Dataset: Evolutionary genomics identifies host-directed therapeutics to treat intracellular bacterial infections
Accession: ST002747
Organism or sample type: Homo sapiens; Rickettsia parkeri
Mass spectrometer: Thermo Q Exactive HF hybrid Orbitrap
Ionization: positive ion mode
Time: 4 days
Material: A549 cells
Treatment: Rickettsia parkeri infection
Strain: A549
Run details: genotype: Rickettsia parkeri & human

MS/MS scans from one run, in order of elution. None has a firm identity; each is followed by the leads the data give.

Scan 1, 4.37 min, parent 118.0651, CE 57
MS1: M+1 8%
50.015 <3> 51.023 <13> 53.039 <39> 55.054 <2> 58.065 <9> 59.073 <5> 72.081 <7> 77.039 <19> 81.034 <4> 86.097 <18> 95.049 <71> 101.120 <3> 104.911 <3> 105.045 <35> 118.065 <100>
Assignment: Composition C8H8N+; not identified further.

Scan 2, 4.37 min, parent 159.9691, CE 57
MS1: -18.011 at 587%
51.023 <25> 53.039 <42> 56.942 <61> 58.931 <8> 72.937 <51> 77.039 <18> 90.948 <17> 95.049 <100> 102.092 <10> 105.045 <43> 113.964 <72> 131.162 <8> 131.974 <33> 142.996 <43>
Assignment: Probably not a sample metabolite as such: iron adduct ion, FeC3H6NO3+.

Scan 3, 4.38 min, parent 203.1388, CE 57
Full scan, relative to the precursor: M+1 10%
58.995 <3> 85.906 <1> 86.096 <100>(C5H12N+) 90.054 <2> 100.022 <4> 116.016 <2> 203.141 <3>(precursor)
Assignment: Ion formula probably C9H19N2O3+.
Candidates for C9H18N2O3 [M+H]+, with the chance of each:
  Leu-ala, CC(C)CC(N)C(=O)NC(C)C(=O)O 0.11
  Ala-Leu, CC(C)CC(NC(=O)C(C)N)C(=O)O 0.03
  something else 0.86

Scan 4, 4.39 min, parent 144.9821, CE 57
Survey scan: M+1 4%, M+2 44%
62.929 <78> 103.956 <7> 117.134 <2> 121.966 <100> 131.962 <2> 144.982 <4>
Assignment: Likely inorganic or metal-containing ion.

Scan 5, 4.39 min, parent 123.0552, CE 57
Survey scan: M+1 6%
53.039 <4>(C4H5+ (C2H2N2O lost)) 78.034 <2>(C5H4N+ (CH3NO lost)) 80.049 <38>(C5H6N+ (HNCO lost)) 96.044 <10>(C5H6NO+ (HCN lost)) 123.055 <100>(precursor)
Assignment: [M+H]+ of C6H6N2O, probably Nicotinamide, NC(=O)c1cccnc1.
Candidates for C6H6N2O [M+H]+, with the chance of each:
  Nicotinamide, NC(=O)c1cccnc1 0.88
  something else 0.12

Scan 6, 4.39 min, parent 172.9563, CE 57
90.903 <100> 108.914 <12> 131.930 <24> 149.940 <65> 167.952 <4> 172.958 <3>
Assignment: Likely inorganic or metal-containing ion.

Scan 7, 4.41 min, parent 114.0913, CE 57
55.055 <8>(C4H7+ (C2H5NO lost)) 68.050 <4>(C4H6N+ (C2H6O lost)) 69.070 <13>(C5H9+ (CH3NO lost)) 72.937 <18> 79.054 <9>(C6H7+ (H2O + NH3 lost)) 90.948 <10> 96.081 <6>(C6H10N+ (H2O lost)) 97.065 <4>(C6H9O+ (NH3 lost)) 97.101 <11> 102.100 <2> 114.091 <100>(precursor)
Assignment: Composition C6H12NO+; not identified further. The spectrum may be mixed.

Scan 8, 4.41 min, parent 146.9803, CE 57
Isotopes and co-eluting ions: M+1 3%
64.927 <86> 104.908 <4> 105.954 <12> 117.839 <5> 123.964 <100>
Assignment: Likely inorganic or metal-containing ion.

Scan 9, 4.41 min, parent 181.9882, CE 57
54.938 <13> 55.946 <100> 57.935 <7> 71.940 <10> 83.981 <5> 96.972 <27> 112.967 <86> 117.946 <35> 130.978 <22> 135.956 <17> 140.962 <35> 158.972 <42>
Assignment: Likely inorganic or metal-containing ion.

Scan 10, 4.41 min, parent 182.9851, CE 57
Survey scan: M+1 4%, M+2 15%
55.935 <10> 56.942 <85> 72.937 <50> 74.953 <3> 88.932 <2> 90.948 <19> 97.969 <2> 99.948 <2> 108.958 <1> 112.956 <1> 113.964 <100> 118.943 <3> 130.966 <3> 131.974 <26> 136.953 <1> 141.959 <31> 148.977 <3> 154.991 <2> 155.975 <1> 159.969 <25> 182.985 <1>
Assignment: Likely inorganic or metal-containing ion.

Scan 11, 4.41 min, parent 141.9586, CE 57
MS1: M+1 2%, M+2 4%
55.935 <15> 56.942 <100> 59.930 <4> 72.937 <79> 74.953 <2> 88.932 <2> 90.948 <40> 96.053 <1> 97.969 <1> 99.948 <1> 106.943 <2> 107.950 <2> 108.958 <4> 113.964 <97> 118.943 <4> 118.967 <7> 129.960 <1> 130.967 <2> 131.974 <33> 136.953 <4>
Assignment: Likely inorganic or metal-containing ion.

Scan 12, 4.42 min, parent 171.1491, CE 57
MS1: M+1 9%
55.054 <34>(C4H7+) 72.044 <100>(C3H6NO+ (C6H13N lost)) 72.937 <10> 83.086 <16>(C6H11+ (C3H8N2O lost)) 88.908 <13> 89.071 <63>(C3H9N2O+ (C6H10 lost)) 111.016 <5> 147.945 <8> 153.073 <7> 171.149 <85>(precursor)
Assignment: [M+H]+ of C9H18N2O, probably 3-Cyclohexyl-1,1-dimethylurea, CN(C)C(=O)NC1CCCCC1.
Candidates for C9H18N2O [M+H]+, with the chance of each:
  3-Cyclohexyl-1,1-dimethylurea, CN(C)C(=O)NC1CCCCC1 0.71
  something else 0.29

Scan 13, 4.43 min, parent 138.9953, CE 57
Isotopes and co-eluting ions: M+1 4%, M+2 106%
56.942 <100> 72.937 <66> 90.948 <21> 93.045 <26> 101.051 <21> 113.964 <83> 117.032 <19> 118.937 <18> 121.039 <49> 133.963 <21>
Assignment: Likely inorganic or metal-containing ion.

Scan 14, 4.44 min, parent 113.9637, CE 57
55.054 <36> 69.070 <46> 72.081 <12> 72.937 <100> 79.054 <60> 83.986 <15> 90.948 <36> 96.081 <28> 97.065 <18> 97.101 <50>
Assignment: Probably not a sample metabolite as such: iron adduct ion, FeC2H4NO+. A better scan would help confirm this. The spectrum may be mixed.

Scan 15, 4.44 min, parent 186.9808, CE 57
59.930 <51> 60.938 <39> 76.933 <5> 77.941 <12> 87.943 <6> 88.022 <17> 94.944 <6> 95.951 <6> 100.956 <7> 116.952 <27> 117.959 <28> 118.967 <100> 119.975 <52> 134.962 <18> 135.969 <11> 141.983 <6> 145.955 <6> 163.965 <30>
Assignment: Likely inorganic or metal-containing ion.
